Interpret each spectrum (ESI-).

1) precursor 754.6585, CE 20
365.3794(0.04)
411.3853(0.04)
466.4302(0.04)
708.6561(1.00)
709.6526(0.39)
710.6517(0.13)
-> The ion is C45H88NO7-. A better scan would help confirm this. (p = 0.98). RT = 6.2 min.
Peaks:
m/z 708.6561 C44H86NO5- (loss of CH2O2)
m/z 466.4302 C29H56NO3-
m/z 411.3853 C26H51O3-
m/z 365.3794 C25H49O-

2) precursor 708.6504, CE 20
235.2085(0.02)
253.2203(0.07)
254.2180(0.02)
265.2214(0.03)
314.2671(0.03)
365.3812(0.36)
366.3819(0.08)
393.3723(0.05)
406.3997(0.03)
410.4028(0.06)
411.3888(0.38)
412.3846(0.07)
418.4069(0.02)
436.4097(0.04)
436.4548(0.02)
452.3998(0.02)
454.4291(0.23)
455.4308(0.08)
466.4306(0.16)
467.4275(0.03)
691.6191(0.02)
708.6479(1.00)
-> Tentatively the lipid Cer 44:1;O4 (C44H87NO5, [M-H]-). (p = 0.56). RT = 6.2 min.
Peaks:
m/z 708.6479 C44H86NO5- (precursor)
m/z 466.4306 C29H56NO3-
m/z 454.4291 C28H56NO3-
m/z 436.4548 C29H58NO-
m/z 418.4069 C28H52NO-
m/z 411.3888 C26H51O3-
m/z 410.4028 C26H52NO2-
m/z 393.3723 C26H49O2-
m/z 365.3812 C25H49O-
m/z 253.2203 C16H29O2-
m/z 235.2085 C16H27O-

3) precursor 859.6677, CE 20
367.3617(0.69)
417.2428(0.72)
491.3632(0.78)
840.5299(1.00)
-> Tentative composition C52H91O9-. A better scan would help confirm this. (p = 0.73). RT = 6.2 min.
Peaks:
m/z 491.3632 C26H51O8-
m/z 417.2428 C28H33O3-
m/z 367.3617 C24H47O2-
Candidates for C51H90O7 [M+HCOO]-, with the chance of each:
Sitoindoside I, CCCCCCCCCCCCCCCC(=O)OCC1OC(OC2CCC3(C)C(=CCC4C3CCC3(C)C(C(C)CCC(CC)C(C)C)CCC43)C2)C(O)C(O)C1O, p=14%
CCCCCCCCCCCCCCCCCC(=O)OCC1OC(OC2CCC3(C)C(=CCC4C3CCC3(C)C(C(C)CCCC(C)C)CCC43)C2)C(O)C(O)C1O, p=3%
something else, p=83%

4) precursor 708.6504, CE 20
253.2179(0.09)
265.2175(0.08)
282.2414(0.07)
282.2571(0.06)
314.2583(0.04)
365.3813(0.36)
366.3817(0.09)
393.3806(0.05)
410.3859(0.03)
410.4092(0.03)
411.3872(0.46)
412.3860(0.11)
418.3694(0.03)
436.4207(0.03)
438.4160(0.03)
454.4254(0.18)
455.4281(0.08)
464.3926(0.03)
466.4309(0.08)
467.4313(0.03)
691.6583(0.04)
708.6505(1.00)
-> Tentatively the lipid Cer 44:1;O4 (C44H87NO5, [M-H]-). (p = 0.56). RT = 6.2 min.
Peaks:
m/z 708.6505 C44H86NO5- (precursor)
m/z 466.4309 C29H56NO3-
m/z 454.4254 C28H56NO3-
m/z 436.4207 C28H54NO2-
m/z 411.3872 C26H51O3-
m/z 365.3813 C25H49O-
m/z 265.2175 C17H29O2-
m/z 253.2179 C16H29O2-

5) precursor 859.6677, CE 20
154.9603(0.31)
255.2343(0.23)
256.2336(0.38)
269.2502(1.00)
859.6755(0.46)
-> Tentative composition C52H91O9-. A better scan would help confirm this. (p = 0.73). RT = 6.2 min.
Peaks:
m/z 859.6755 C52H91O9- (precursor)
m/z 269.2502 C17H33O2-
m/z 255.2343 C16H31O2-
Candidates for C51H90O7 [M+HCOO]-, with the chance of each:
Sitoindoside I, CCCCCCCCCCCCCCCC(=O)OCC1OC(OC2CCC3(C)C(=CCC4C3CCC3(C)C(C(C)CCC(CC)C(C)C)CCC43)C2)C(O)C(O)C1O, p=14%
CCCCCCCCCCCCCCCCCC(=O)OCC1OC(OC2CCC3(C)C(=CCC4C3CCC3(C)C(C(C)CCCC(C)C)CCC43)C2)C(O)C(O)C1O, p=3%
something else, p=83%

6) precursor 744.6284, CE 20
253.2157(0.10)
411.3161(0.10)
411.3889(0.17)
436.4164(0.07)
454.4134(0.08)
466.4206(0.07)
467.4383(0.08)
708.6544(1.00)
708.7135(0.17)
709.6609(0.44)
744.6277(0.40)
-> Tentatively the lipid Cer 44:1;O4 (C44H87NO5, [M+Cl]-). Another ion of the same compound would help confirm this. (p = 0.52). RT = 6.2 min.
Peaks:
m/z 744.6277 C44H87ClNO5- (precursor)
m/z 708.6544 C44H86NO5- (loss of HCl)
m/z 467.4383 C31H60Cl-
m/z 466.4206 C30H57ClN-
m/z 436.4164 C28H54NO2-
m/z 411.3889 C26H51O3-
m/z 253.2157 C16H29O2-

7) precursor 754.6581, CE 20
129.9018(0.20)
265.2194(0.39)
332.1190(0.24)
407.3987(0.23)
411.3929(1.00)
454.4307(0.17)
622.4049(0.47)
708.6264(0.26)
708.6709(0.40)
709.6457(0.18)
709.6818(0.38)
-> The ion is C45H88NO7-. A better scan would help confirm this. Some main peaks are unassigned, so the spectrum may be mixed. RT = 6.2 min

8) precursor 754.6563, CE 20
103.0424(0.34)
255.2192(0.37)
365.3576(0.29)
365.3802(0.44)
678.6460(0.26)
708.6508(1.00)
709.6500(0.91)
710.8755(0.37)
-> Tentative composition C45H88NO7-. Likely class: Sphingolipids. (p = 0.84). RT = 6.2 min.
Peaks:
m/z 708.6508 C44H86NO5- (loss of CH2O2)
m/z 678.6460 C43H84NO4- (loss of C2H4O3)
m/z 365.3802 C25H49O-

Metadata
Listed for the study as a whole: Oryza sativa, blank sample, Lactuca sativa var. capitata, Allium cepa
Instrument: Waters Xevo G2 Q-Tof
Run details: organism: Stevia rebaudiana; growth med: soil (promix and vermiculite); tissue: leaf, stem
Title: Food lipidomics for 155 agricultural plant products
